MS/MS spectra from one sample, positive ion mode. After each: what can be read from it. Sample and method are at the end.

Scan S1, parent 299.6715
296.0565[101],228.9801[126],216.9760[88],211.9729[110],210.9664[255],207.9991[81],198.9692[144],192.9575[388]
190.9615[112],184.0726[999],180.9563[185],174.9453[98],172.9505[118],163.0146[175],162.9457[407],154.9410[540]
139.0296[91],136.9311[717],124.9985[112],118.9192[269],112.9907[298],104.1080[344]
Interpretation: Likely inorganic or metal-containing ion. (p = 0.80). Observed at 9.5 min.

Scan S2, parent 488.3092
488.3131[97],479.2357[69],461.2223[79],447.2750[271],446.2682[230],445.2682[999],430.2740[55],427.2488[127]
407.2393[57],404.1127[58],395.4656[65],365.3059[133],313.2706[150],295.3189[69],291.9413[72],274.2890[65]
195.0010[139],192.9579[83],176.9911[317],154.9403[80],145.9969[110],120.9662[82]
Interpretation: Tentatively the lipid LPE O-18:1 (C23H48NO6P, [M+Na]+). (p = 0.59). Observed at 9.6 min.
Assigned peaks: m/z 145.9969 C2H6NNaO3P+; m/z 176.9911 C3H7NaO5P+; m/z 313.2706 C19H37O3+ loss of C4H11NNaO3P; m/z 445.2682 C21H43NaO6P+ loss of C2H5N; m/z 446.2682 C20H42NNaO6P+ loss of C3H6; m/z 488.3131 C23H48NNaO6P+ (precursor)

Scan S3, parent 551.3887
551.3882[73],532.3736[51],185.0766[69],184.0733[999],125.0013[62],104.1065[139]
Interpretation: Tentatively the lipid LPC 20:1 (C28H56NO7P, [M+H]+). What was isolated is the M+1 isotope of that ion. (p = 0.53). Observed at 9.6 min.

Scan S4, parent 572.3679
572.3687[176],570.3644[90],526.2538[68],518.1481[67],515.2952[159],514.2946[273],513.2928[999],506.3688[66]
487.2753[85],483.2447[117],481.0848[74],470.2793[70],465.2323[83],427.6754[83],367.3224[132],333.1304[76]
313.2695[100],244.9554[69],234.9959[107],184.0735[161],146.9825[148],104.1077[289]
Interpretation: Tentatively the lipid LPC 20:1 (C28H56NO7P, [M+Na]+). (p = 0.58). Observed at 9.6 min.
Assigned peaks: m/z 104.1077 C5H14NO+; m/z 367.3224 C23H43O3+; m/z 487.2753 C23H45NaO7P+ loss of C5H11N; m/z 513.2928 C25H47NaO7P+ loss of C3H9N

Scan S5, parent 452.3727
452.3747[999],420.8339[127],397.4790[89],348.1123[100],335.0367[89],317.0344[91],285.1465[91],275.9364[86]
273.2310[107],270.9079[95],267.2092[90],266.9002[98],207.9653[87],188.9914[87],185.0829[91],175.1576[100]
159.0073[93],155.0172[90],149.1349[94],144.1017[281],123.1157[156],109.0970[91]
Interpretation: Tentative composition C27H50NO4+. Observed at 9.7 min.

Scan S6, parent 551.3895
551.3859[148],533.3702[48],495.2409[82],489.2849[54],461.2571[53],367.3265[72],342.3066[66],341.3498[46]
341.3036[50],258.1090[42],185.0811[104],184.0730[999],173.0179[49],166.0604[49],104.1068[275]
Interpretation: Tentative composition C28H57NO7P+. What was isolated is the M+1 isotope of that ion. (p = 0.71). Observed at 9.7 min.

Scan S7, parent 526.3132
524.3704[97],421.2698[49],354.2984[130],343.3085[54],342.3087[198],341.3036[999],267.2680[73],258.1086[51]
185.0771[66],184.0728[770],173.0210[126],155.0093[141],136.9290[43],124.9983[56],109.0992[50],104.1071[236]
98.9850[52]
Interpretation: Tentatively the lipid LPS 18:0 (C24H48NO9P, [M+H]+). (p = 0.57). Observed at 10.0 min.
Assigned peaks: m/z 98.9850 H4O4P+; m/z 104.1071 C5H14NO+; m/z 124.9983 C2H6O4P+; m/z 155.0093 C3H8O5P+; m/z 173.0210 C3H10O6P+; m/z 184.0728 C5H15NO4P+; m/z 258.1086 C8H21NO6P+; m/z 267.2680 C18H35O+; m/z 341.3036 C21H41O3+ loss of C3H8NO6P; m/z 354.2984 C21H40NO3+ loss of C3H9O6P; m/z 421.2698 C21H42O6P+ loss of C3H7NO3

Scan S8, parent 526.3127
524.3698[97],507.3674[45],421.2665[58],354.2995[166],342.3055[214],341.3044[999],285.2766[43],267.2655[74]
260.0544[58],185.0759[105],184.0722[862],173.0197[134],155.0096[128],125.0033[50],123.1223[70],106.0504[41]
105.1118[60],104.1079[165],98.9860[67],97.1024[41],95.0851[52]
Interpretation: Tentatively the lipid LPS 18:0 (C24H48NO9P, [M+H]+). (p = 0.56). Observed at 10.1 min.
Assigned peaks: m/z 95.0851 C7H11+; m/z 97.1024 C7H13+; m/z 104.1079 C5H14NO+; m/z 106.0504 C3H8NO3+; m/z 155.0096 C3H8O5P+; m/z 173.0197 C3H10O6P+; m/z 184.0722 C5H15NO4P+; m/z 267.2655 C18H35O+; m/z 285.2766 C18H37O2+; m/z 341.3044 C21H41O3+ loss of C3H8NO6P; m/z 354.2995 C21H40NO3+ loss of C3H9O6P

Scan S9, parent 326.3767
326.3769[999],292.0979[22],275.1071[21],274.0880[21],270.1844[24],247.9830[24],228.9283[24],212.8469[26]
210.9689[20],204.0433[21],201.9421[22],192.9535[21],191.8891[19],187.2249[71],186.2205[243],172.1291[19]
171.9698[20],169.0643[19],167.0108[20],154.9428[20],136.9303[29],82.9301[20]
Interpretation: Tentatively Didecyl-dimethylammonium, CCCCCCCCCC[N+](C)(C)CCCCCCCCCC or a related isomer (C22H48N, [M]+). Likely class: Organonitrogen compounds. (p = 0.58). Observed at 10.2 min.
Assigned peaks: m/z 186.2205 C12H28N+ loss of C10H20; m/z 326.3769 C22H48N+ (precursor)
Ranked candidates for C22H48N [M]+: Didecyl-dimethylammonium, CCCCCCCCCC[N+](C)(C)CCCCCCCCCC 58%; not listed 42%

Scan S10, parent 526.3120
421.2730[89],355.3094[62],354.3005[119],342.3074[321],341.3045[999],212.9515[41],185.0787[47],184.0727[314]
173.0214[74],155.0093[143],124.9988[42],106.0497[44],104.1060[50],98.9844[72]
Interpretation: Tentatively the lipid LPS 18:0 (C24H48NO9P, [M+H]+). (p = 0.55). Observed at 10.3 min.
Assigned peaks: m/z 98.9844 H4O4P+; m/z 104.1060 C5H14NO+; m/z 106.0497 C3H8NO3+; m/z 124.9988 C2H6O4P+; m/z 155.0093 C3H8O5P+; m/z 184.0727 C5H15NO4P+; m/z 341.3045 C21H41O3+ loss of C3H8NO6P; m/z 354.3005 C21H40NO3+ loss of C3H9O6P; m/z 421.2730 C21H42O6P+ loss of C3H7NO3

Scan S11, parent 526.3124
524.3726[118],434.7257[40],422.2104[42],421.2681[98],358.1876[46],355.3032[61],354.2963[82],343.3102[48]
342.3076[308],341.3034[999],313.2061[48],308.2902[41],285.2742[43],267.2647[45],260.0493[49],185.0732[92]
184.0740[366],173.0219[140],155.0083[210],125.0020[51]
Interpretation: Tentatively the lipid LPS 18:0 (C24H48NO9P, [M+H]+). (p = 0.55). Observed at 10.3 min.
Assigned peaks: m/z 341.3034 C21H41O3+ loss of C3H8NO6P; m/z 354.2963 C21H40NO3+ loss of C3H9O6P; m/z 421.2681 C21H42O6P+ loss of C3H7NO3

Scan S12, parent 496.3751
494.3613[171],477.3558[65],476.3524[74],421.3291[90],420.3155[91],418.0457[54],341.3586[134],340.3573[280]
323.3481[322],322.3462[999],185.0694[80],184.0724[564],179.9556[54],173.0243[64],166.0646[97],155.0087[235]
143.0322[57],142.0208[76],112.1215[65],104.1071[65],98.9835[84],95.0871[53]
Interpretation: Tentative composition C25H55NO6P+. (p = 0.63). Observed at 10.3 min.
Assigned peaks: m/z 95.0871 C7H11+; m/z 98.9835 H4O4P+; m/z 104.1071 C5H14NO+; m/z 155.0087 C3H8O5P+; m/z 184.0724 C5H15NO4P+; m/z 322.3462 C22H44N+ loss of C3H11O6P; m/z 340.3573 C22H46NO+ loss of C3H9O5P

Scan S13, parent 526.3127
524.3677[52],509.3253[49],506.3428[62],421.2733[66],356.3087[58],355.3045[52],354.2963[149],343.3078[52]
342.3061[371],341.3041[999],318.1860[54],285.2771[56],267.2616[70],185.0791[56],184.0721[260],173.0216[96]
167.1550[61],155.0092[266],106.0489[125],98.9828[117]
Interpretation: Tentatively the lipid LPS 18:0 (C24H48NO9P, [M+H]+). (p = 0.55). Observed at 10.4 min.
Assigned peaks: m/z 98.9828 H4O4P+; m/z 106.0489 C3H8NO3+; m/z 155.0092 C3H8O5P+; m/z 184.0721 C5H15NO4P+; m/z 185.0791 C9H13O4+; m/z 285.2771 C18H37O2+; m/z 318.1860 C15H29NO4P+; m/z 341.3041 C21H41O3+ loss of C3H8NO6P; m/z 354.2963 C21H40NO3+ loss of C3H9O6P; m/z 421.2733 C21H42O6P+ loss of C3H7NO3

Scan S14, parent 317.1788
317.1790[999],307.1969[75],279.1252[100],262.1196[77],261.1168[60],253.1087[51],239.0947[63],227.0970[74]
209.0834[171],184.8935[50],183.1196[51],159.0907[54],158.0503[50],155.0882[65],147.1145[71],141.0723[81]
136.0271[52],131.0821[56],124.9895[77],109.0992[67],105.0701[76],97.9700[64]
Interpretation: Mass differences fit C4H8 to 261.1168. Low-mass fragments fit 105.0701 C8H9+. Observed at 10.4 min.

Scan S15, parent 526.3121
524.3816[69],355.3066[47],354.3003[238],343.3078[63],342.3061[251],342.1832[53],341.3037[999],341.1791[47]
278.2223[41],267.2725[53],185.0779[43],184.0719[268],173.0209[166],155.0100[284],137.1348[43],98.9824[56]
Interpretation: Tentatively the lipid LPS 18:0 (C24H48NO9P, [M+H]+). (p = 0.54). Observed at 10.4 min.
Assigned peaks: m/z 98.9824 H4O4P+; m/z 155.0100 C3H8O5P+; m/z 173.0209 C3H10O6P+; m/z 184.0719 C5H15NO4P+; m/z 341.3037 C21H41O3+ loss of C3H8NO6P; m/z 354.3003 C21H40NO3+ loss of C3H9O6P

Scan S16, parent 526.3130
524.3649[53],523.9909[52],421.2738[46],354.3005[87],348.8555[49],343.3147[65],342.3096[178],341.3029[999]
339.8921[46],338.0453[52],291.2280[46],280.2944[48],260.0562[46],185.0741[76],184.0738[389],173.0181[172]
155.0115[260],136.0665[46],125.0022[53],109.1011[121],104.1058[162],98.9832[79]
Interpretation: Tentatively the lipid LPS 18:0 (C24H48NO9P, [M+H]+). (p = 0.54). Observed at 10.5 min.
Assigned peaks: m/z 98.9832 H4O4P+; m/z 104.1058 C5H14NO+; m/z 109.1011 C8H13+; m/z 341.3029 C21H41O3+ loss of C3H8NO6P; m/z 354.3005 C21H40NO3+ loss of C3H9O6P; m/z 421.2738 C21H42O6P+ loss of C3H7NO3

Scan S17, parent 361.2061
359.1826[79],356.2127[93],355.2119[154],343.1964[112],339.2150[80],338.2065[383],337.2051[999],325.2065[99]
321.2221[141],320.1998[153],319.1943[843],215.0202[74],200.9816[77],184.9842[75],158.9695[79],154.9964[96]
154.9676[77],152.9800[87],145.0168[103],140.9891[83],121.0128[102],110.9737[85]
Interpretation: Mass differences fit H2O to 343.1964, C2H2O to 319.1943. Observed at 11.1 min.

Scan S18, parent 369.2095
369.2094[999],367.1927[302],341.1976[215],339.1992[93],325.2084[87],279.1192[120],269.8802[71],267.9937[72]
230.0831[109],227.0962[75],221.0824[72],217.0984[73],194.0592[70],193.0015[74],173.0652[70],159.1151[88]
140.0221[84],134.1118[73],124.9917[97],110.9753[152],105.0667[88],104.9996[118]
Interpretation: Mass differences fit CH2O to 339.1992. Observed at 11.1 min.

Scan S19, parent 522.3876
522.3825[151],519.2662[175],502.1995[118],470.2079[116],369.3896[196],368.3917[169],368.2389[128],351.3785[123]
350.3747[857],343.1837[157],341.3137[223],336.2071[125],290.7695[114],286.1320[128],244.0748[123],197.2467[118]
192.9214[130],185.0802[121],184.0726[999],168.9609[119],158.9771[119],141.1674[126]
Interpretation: The ion is C27H57NO6P+. This scan alone may not settle the call. Observed at 11.1 min.

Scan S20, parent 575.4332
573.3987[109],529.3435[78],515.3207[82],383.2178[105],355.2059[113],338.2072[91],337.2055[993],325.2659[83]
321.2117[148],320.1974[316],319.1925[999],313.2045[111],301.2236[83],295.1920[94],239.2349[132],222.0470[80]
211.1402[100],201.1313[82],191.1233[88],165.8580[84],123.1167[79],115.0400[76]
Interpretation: Tentative composition C35H59O6+. This scan alone may not settle the call. Some main peaks are unassigned, so the spectrum may be mixed. Observed at 11.3 min.

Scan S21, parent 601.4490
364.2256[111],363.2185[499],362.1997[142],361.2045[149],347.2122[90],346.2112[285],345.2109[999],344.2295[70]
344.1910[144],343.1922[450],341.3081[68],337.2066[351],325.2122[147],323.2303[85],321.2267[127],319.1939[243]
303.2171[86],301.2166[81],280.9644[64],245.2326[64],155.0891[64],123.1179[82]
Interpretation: Low-mass fragments fit 123.1179 C9H15+. Observed at 11.3 min.

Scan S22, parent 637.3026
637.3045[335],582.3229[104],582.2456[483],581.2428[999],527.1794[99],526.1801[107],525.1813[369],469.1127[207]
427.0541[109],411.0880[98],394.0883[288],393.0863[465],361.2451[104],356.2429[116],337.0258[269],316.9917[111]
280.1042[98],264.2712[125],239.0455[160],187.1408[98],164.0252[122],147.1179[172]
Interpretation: Tentative composition C23H46N6NaO13+. This scan alone may not settle the call. (p = 0.77). Observed at 11.7 min.
Assigned peaks: m/z 147.1179 C11H15+; m/z 469.1127 C11H22N6NaO13+ loss of C12H24; m/z 525.1813 C15H30N6NaO13+ loss of C8H16; m/z 581.2428 C19H38N6NaO13+ loss of C4H8; m/z 637.3045 C23H46N6NaO13+ (precursor)
Ranked candidates for C23H46N6O13 [M+Na]+: Neomycin, NCC1OC(OC2C(CO)OC(OC3C(O)C(N)CC(N)C3OC3OC(CN)C(O)C(O)C3N)C2O)C(N)C(O)C1O 19%; not listed 81%

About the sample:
Sample origin: Mus musculus
Mass spectrometer: maXis
Preparation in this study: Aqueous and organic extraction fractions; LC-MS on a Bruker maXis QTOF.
Run details: extract: aqueous
Project: Mouse dataset
